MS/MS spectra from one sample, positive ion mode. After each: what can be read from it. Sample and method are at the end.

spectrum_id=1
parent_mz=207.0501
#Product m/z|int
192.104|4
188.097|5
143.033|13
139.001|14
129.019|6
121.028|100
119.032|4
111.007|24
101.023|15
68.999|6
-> Likely formula C7H10O7 ([M+H]+, ion C7H11O7+). Eluted at 0.5 min.

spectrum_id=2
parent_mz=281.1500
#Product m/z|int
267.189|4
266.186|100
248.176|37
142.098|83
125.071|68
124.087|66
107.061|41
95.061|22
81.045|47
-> The ion is C14H21N2O4+. Class: Carboxylic acids and derivatives. A better scan would help confirm this. Estimated probability 0.96. Eluted at 0.8 min.
Peaks: m/z 125.071 C6H9N2O+ (loss of C8H12O3); m/z 107.061 C6H7N2+ (loss of C8H14O4); m/z 95.061 C5H7N2+ (loss of C9H14O4); m/z 81.045 C4H5N2+

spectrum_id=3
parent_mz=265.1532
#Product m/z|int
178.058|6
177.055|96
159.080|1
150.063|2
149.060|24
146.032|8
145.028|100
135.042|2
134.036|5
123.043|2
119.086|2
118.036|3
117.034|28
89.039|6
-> [M+H]+ of C14H20N2O3; best candidate, uncertain: Feruloylputrescine, COc1cc(C=CC(=O)NCCCCN)ccc1O. Class: Cinnamic acids and derivatives. Estimated probability 0.58. Eluted at 1.9 min.
Structure candidates for C14H20N2O3 [M+H]+, most likely first: Feruloylputrescine, COc1cc(C=CC(=O)NCCCCN)ccc1O (0.58); not listed (0.42)
Peaks: m/z 177.055 C10H9O3+ (loss of C4H12N2); m/z 149.060 C9H9O2+ (loss of C5H12N2O); m/z 145.028 C9H5O2+ (loss of C5H16N2O); m/z 117.034 C8H5O+ (loss of C6H16N2O2); m/z 89.039 C7H5+ (loss of C7H16N2O3)

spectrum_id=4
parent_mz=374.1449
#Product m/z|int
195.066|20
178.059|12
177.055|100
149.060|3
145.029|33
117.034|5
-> [M+NH4]+ of C16H20O9; a weak lead is COc1cc(C=CC(=O)O)ccc1OC1OC(CO)C(O)C(O)C1O or something close to it. Class: Organooxygen compounds. Estimated probability 0.53. Eluted at 2.9 min.
Structure candidates for C16H20O9 [M+NH4]+, most likely first: COc1cc(C=CC(=O)O)ccc1OC1OC(CO)C(O)C(O)C1O (0.48); Feruloyl Hexoside, COc1cc(C=CC(=O)OC2OC(CO)C(O)C(O)C2O)ccc1O (0.12); not listed (0.40)
Peaks: m/z 195.066 C10H11O4+ (loss of C6H13NO5); m/z 177.055 C10H9O3+ (loss of C6H15NO6); m/z 145.029 C9H5O2+; m/z 117.034 C8H5O+

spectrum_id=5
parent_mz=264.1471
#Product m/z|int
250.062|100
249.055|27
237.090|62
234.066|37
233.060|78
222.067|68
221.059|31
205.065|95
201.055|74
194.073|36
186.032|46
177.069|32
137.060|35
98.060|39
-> Fragments with one fitting formula: 98.060 C5H8NO+. Eluted at 3.2 min.

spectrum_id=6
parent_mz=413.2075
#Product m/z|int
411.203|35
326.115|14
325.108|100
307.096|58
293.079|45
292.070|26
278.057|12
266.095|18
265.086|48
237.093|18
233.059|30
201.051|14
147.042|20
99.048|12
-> Likely formula C23H28N2O5 ([M+H]+, ion C23H29N2O5+). Eluted at 3.3 min.

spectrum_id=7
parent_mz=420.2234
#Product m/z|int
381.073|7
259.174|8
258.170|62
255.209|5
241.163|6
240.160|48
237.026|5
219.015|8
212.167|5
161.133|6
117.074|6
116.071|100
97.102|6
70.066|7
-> Likely formula C19H33NO9 ([M+H]+, ion C19H34NO9+). Class: Fatty Acyls. Estimated probability 0.89. Eluted at 3.6 min.
Peaks: m/z 258.170 C13H24NO4+ (loss of C6H10O5); m/z 240.160 C13H22NO3+ (loss of C6H12O6); m/z 219.015 C7H7O8+; m/z 161.133 C12H17+; m/z 116.071 C5H10NO2+; m/z 97.102 C7H13+; m/z 70.066 C4H8N+

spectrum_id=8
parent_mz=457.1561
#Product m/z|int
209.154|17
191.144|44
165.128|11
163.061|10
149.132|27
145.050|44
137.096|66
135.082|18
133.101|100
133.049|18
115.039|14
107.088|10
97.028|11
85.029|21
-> Ion formula probably C17H29O14+. A better scan would help confirm this. Estimated probability 0.87. Eluted at 4.2 min.
Peaks: m/z 209.154 C13H21O2+; m/z 191.144 C13H19O+; m/z 165.128 C11H17O+; m/z 149.132 C11H17+; m/z 145.050 C6H9O4+; m/z 137.096 C9H13O+; m/z 133.101 C10H13+; m/z 133.049 C5H9O4+; m/z 115.039 C5H7O3+; m/z 97.028 C5H5O2+; m/z 85.029 C4H5O2+

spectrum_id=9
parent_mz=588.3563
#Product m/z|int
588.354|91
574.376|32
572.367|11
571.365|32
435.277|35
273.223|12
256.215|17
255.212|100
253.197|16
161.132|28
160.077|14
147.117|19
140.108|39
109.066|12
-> Fragments with one fitting formula: 161.132 C12H17+, 147.117 C11H15+, 140.108 C8H14NO+. Eluted at 4.5 min.

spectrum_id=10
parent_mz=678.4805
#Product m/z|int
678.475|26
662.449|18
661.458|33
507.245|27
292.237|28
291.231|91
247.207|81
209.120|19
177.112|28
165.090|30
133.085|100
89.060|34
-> Likely formula C35H64O11 ([M+NH4]+, ion C35H68NO11+). Estimated probability 0.75. Eluted at 7.6 min.
Structure candidates for C35H64O11 [M+NH4]+, most likely first: CCCCCCCCCc1ccc(OCCOCCOCCOCCOCCOCCOCCOCCOCCOCCO)cc1 (0.27); CCCCCCC(C)(C)c1ccc(OCCOCCOCCOCCOCCOCCOCCOCCOCCOCCO)cc1 (0.16); CC(C)CC(C)CC(C)c1ccc(OCCOCCOCCOCCOCCOCCOCCOCCOCCOCCO)cc1 (0.04); not listed (0.53)
Peaks: m/z 678.475 C35H68NO11+ (precursor); m/z 662.449 C34H64NO11+ (loss of CH4); m/z 291.231 C19H31O2+; m/z 247.207 C17H27O+; m/z 209.120 C15H15N+•; m/z 177.112 C8H17O4+; m/z 133.085 C6H13O3+; m/z 89.060 C4H9O2+

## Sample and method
Source given for the study: food metagenome
Acquired on: maXis
Method: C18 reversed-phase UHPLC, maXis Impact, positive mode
Extract: ethanol
Material: tomato
Time: Day 4
Project: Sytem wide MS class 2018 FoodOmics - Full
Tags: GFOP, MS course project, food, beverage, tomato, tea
